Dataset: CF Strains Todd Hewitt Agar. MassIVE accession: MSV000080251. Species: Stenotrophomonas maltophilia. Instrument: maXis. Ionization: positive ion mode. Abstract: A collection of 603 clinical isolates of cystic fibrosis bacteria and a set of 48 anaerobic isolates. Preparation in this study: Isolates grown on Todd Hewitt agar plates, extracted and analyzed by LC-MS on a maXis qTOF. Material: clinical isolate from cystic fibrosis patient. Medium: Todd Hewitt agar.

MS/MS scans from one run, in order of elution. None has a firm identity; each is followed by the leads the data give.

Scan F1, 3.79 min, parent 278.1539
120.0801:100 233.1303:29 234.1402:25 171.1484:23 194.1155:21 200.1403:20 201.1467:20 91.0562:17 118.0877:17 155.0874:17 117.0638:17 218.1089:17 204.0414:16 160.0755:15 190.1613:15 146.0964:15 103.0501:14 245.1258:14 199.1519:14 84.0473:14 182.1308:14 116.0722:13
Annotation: Mass differences fit CH3NO to 233.1303. Fragments with one fitting formula: 146.0964 C10H12N+, 120.0801 C8H10N+. Often a marker: 120.0801 (phenylalanine immonium); isomers are possible.

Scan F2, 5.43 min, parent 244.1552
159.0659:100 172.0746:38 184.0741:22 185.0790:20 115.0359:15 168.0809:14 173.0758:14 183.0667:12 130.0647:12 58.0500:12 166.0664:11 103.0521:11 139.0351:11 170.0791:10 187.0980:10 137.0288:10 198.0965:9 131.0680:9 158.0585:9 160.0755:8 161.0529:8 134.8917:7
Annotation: Not annotated.

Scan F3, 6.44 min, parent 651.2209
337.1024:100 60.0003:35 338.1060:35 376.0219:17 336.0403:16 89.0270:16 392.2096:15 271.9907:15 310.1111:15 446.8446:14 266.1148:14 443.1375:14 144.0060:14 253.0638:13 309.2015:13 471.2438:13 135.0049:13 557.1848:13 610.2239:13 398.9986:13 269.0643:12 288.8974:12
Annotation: Tentatively Diethylene glycol dibenzoate, O=C(OCCOCCOC(=O)c1ccccc1)c1ccccc1 or a related isomer (C18H18O5, [2M+Na]+). Another ion of the same compound would help confirm this. Estimated probability 0.58.
Peak assignments: m/z 135.0049 C5H4NaO3+
